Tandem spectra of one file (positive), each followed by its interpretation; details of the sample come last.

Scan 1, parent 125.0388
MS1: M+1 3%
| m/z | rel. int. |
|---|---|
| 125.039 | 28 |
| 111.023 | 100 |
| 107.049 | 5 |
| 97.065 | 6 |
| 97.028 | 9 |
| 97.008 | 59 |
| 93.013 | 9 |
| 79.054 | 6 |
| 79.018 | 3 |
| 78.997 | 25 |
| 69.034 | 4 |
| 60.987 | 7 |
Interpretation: Likely aluminium adduct ion: AlC2H10O4+. RT = 3.9 min CE 60.

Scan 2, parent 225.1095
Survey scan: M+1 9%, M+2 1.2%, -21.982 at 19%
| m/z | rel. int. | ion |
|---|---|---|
| 225.110 | 100 | C10H18NaO4+ (precursor) |
| 207.100 | 4 | C10H16NaO3+ loss of H2O |
| 207.066 | 14 |  |
| 175.040 | 12 |  |
| 147.045 | 9 |  |
| 133.115 | 3 |  |
| 123.081 | 3 | C8H11O+ loss of C2H7NaO3 |
| 121.029 | 5 |  |
| 119.050 | 14 | C8H7O+ loss of C2H11NaO3 |
| 111.044 | 4 | C6H7O2+ loss of C4H11NaO2 |
| 105.070 | 4 | C8H9+ loss of C2H9NaO4 |
| 104.992 | 4 |  |
| 95.049 | 4 | C6H7O+ loss of C4H11NaO3 |
| 91.054 | 22 | C7H7+ loss of C3H11NaO4 |
| 89.095 | 3 |  |
| 89.039 | 4 | C7H5+ loss of C3H13NaO4 |
| 81.070 | 4 | C6H9+ loss of C4H9NaO4 |
| 76.031 | 3 | C6H4+• |
| 69.900 | 3 |  |
| 67.054 | 6 | C5H7+ loss of C5H11NaO4 |
| 65.039 | 6 | C5H5+ loss of C5H13NaO4 |
| 56.965 | 4 |  |
Interpretation: Ion formula probably C10H18NaO4+. A better scan would help confirm this. RT = 3.9 min CE 60.
Chance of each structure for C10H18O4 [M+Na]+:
  Sebacic acid, O=C(O)CCCCCCCCC(=O)O (0.21)
  none of these (0.79)

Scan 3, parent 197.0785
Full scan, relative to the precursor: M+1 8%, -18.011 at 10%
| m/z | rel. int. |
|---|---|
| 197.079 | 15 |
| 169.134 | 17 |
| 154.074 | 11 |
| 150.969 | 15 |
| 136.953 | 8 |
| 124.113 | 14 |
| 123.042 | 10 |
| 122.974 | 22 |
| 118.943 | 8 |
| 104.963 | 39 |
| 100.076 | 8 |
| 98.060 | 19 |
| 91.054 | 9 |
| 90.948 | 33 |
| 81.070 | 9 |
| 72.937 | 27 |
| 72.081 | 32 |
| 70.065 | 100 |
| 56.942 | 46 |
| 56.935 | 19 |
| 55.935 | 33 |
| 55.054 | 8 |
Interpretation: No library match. No formula scored well. Small ions: 81.070 C6H9+, 55.054 C4H7+. RT = 3.9 min CE 60.

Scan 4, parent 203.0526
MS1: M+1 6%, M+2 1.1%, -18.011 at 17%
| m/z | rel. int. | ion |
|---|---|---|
| 203.053 | 100 | C6H12NaO6+ (precursor) |
| 189.001 | 1 |  |
| 185.042 | 1 | C6H10NaO5+ loss of H2O |
| 174.985 | 2 |  |
| 167.107 | 2 |  |
| 139.112 | 1 |  |
| 125.097 | 1 |  |
| 125.060 | 1 |  |
| 121.101 | 1 |  |
| 115.075 | 2 |  |
| 113.060 | 2 |  |
| 107.086 | 2 |  |
| 97.065 | 6 |  |
| 93.070 | 1 |  |
| 91.054 | 1 |  |
| 83.049 | 1 | C5H7O+ loss of CH5NaO5 |
| 79.054 | 2 |  |
| 71.049 | 1 | C4H7O+ loss of C2H5NaO5 |
| 69.070 | 1 |  |
| 67.054 | 1 | C5H7+ loss of CH5NaO6 |
| 55.054 | 2 | C4H7+ loss of C2H5NaO6 |
| 55.018 | 1 | C3H3O+ loss of C3H9NaO5 |
Interpretation: Ion formula C6H12NaO6+; adduct and structure open. A better scan would help confirm this. RT = 3.9 min CE 60.

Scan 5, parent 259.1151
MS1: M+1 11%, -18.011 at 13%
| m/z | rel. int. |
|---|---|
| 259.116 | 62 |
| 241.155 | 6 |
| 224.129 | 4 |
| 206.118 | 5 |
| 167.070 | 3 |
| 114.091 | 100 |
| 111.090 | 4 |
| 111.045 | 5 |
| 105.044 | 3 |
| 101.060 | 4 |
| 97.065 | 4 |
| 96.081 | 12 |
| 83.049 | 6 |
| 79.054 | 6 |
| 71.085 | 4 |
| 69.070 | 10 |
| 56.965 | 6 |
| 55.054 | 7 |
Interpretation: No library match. No formula scored well. Small ions: 114.091 C6H12NO+, 96.081 C6H10N+, 83.049 C5H7O+, 79.054 C6H7+, 69.070 C5H9+, 55.054 C4H7+. RT = 3.7 min CE 60.

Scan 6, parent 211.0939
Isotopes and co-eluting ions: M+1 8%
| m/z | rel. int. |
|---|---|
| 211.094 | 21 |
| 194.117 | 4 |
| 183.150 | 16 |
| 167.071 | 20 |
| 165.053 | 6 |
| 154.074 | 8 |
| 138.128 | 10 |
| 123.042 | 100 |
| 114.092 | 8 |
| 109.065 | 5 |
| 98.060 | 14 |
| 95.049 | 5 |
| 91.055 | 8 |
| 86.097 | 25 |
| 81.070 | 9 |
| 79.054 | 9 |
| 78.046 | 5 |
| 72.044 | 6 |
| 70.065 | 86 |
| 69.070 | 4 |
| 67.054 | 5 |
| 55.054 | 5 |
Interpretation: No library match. No formula scored well. Small ions: 167.071 C9H11O3+, 81.070 C6H9+, 72.044 C3H6NO+, 70.065 C4H8N+, 67.054 C5H7+. RT = 3.9 min CE 60.

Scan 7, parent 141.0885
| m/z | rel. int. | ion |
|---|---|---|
| 141.091 | 18 | C8H13O2+ (precursor) |
| 126.937 | 20 |  |
| 123.081 | 18 | C8H11O+ loss of H2O |
| 116.972 | 78 |  |
| 113.060 | 21 | C6H9O2+ loss of C2H4 |
| 113.024 | 25 |  |
| 109.029 | 72 |  |
| 97.065 | 25 | C6H9O+ loss of C2H4O |
| 96.963 | 54 |  |
| 95.086 | 85 | C7H11+ loss of CH2O2 |
| 95.049 | 50 | C6H7O+ loss of C2H6O |
| 90.904 | 20 |  |
| 85.065 | 18 | C5H9O+ loss of C3H4O |
| 82.947 | 43 |  |
| 81.070 | 33 | C6H9+ loss of C2H4O2 |
| 81.033 | 100 | C5H5O+ loss of C3H8O |
| 71.049 | 30 | C4H7O+ loss of C4H6O |
| 67.054 | 76 | C5H7+ loss of C3H6O2 |
| 64.936 | 19 |  |
| 63.929 | 46 |  |
| 62.929 | 19 |  |
| 53.039 | 27 | C4H5+ loss of C4H8O2 |
Interpretation: Ion formula probably C8H13O2+. The spectrum may be mixed. RT = 3.8 min CE 60.

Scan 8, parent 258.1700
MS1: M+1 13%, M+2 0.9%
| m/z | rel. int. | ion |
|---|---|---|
| 245.072 | 62 |  |
| 107.086 | 55 | C8H11+ loss of C5H13NO4 |
| 100.076 | 54 | C5H10NO+ loss of C8H14O3 |
| 58.065 | 100 | C3H8N+ |
Interpretation: Ion formula probably C13H24NO4+. RT = 3.9 min CE 60.

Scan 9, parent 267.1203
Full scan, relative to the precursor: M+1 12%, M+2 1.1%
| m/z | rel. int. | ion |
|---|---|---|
| 267.121 | 100 | C12H20NaO5+ (precursor) |
| 249.110 | 10 | C12H18NaO4+ loss of H2O |
| 231.100 | 3 |  |
| 221.115 | 10 | C11H18NaO3+ loss of CH2O2 |
| 209.079 | 67 | C9H14NaO4+ loss of C3H6O |
| 203.104 | 4 | C11H16NaO2+ loss of CH2O2 + H2O |
| 191.068 | 9 | C9H12NaO3+ loss of C3H8O2 |
| 179.104 | 52 | C9H16NaO2+ loss of C3H4O3 |
| 161.094 | 4 | C9H14NaO+ loss of C3H6O4 |
| 123.042 | 20 | C5H8NaO2+ loss of C7H12O3 |
| 116.986 | 3 |  |
| 111.005 | 2 |  |
| 98.975 | 3 |  |
| 56.965 | 2 |  |
Interpretation: Likely formula C12H20O5 ([M+Na]+, ion C12H20NaO5+). RT = 3.9 min CE 60.

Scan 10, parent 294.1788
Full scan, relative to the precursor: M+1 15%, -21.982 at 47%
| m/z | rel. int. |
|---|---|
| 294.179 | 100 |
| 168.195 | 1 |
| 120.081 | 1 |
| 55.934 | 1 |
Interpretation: Ion formula C13H25N3NaO3+; adduct and structure open. Another ion of the same compound would help confirm this. RT = 3.8 min CE 60.

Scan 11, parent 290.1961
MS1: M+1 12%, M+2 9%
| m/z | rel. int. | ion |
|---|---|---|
| 227.128 | 22 | C12H19O4+ loss of C2H9NO |
| 176.058 | 13 |  |
| 169.086 | 100 |  |
| 167.107 | 28 |  |
| 139.112 | 49 | C9H15O+ loss of C5H13NO4 |
| 135.045 | 16 | C8H7O2+ loss of C6H21NO3 |
| 127.076 | 39 | C7H11O2+ loss of C7H17NO3 |
| 123.081 | 41 | C8H11O+ loss of C6H17NO4 |
| 121.102 | 41 | C9H13+ loss of C5H15NO5 |
| 121.038 | 14 |  |
| 111.044 | 43 | C6H7O2+ loss of C8H21NO3 |
| 109.065 | 70 | C7H9O+ loss of C7H19NO4 |
| 105.069 | 14 | C8H9+ loss of C6H19NO5 |
| 101.060 | 40 | C5H9O2+ loss of C9H19NO3 |
| 99.972 | 11 |  |
| 95.049 | 13 | C6H7O+ loss of C8H21NO4 |
| 93.070 | 17 | C7H9+ loss of C7H19NO5 |
| 81.070 | 31 | C6H9+ |
| 79.054 | 25 | C6H7+ |
| 77.038 | 11 | C6H5+ |
| 67.054 | 10 | C5H7+ |
| 64.927 | 31 |  |
Interpretation: Likely formula C14H24O5 ([M+NH4]+, ion C14H28NO5+). RT = 3.9 min CE 60.

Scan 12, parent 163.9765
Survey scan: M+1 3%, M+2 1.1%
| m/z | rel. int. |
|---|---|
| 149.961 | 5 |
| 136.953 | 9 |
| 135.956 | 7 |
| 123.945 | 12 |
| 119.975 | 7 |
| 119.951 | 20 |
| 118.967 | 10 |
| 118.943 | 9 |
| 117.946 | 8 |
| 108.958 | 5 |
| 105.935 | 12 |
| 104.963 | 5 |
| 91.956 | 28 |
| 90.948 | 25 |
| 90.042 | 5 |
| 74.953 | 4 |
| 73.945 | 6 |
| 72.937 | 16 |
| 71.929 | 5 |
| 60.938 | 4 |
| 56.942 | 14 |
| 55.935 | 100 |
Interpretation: Reads as inorganic or metal-containing ion. RT = 3.7 min CE 60.

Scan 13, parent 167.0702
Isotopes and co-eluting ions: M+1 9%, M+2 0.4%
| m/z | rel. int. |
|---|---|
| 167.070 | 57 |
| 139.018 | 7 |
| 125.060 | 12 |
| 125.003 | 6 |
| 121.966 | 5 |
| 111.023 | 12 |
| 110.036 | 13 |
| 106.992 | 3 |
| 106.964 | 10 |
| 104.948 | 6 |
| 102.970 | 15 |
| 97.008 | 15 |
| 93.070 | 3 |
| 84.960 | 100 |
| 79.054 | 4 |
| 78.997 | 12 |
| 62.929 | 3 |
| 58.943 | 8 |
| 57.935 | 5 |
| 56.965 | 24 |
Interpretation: Likely formula C9H10O3 ([M+H]+, ion C9H11O3+). Some main peaks are unassigned, so the spectrum may be mixed. RT = 3.8 min CE 60.

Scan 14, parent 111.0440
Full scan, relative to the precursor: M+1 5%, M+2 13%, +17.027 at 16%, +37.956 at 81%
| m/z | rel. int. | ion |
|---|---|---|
| 111.044 | 100 | C6H7O2+ (precursor) |
| 105.045 | 3 |  |
| 97.008 | 30 |  |
| 96.021 | 14 | C5H4O2+• |
| 95.013 | 23 | C5H3O2+ loss of CH4 |
| 94.029 | 7 |  |
| 93.070 | 7 |  |
| 91.054 | 5 |  |
| 83.049 | 29 | C5H7O+ loss of CO |
| 81.034 | 5 | C5H5O+ loss of CH2O |
| 78.997 | 7 |  |
| 70.029 | 3 |  |
| 69.070 | 7 |  |
| 69.034 | 9 | C4H5O+ loss of C2H2O |
| 68.049 | 5 |  |
| 68.026 | 9 |  |
| 67.054 | 4 | C5H7+ loss of CO2 |
| 65.039 | 9 | C5H5+ loss of CH2O2 |
| 60.986 | 4 |  |
| 55.054 | 29 | C4H7+ loss of C2O2 |
| 55.018 | 6 | C3H3O+ loss of C3H4O |
| 53.039 | 4 | C4H5+ loss of C2H2O2 |
Interpretation: Likely formula C6H6O2 ([M+H]+, ion C6H7O2+). RT = 3.8 min CE 60.
Chance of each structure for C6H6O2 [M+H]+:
  2-Acetylfuran, CC(=O)c1ccco1 (0.06)
  Hydroquinone, Oc1ccc(O)cc1 (0.06)
  Resorcinol, Oc1cccc(O)c1 (0.06)
  Catechol, Oc1ccccc1O (0.04)
  none of these (0.78)

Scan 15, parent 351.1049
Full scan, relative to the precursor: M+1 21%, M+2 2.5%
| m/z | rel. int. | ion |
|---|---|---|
| 351.105 | 100 | C15H20NaO8+ (precursor) |
| 342.156 | 4 |  |
| 217.018 | 3 |  |
| 189.053 | 12 | C9H10NaO3+ loss of C6H10O5 |
| 185.043 | 8 | C6H10NaO5+ loss of C9H10O3 |
| 142.070 | 3 |  |
| 100.062 | 3 |  |
| 72.079 | 3 |  |
| 51.956 | 2 |  |
Interpretation: Ion formula probably C15H20NaO8+. RT = 3.8 min CE 60.

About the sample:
Source: Cormus domestica
Acquired on: Thermo Q Exactive Orbitrap
This injection: extract: ethanol:water 4:1; method: positive mode, data-dependent top5 MS2; material: fruit; time: T3 (ripening stage 3); chromatography: Reversed phase; ACQUITY UPLC BEH C18 (100 x 2.1mm,1.7um)
Data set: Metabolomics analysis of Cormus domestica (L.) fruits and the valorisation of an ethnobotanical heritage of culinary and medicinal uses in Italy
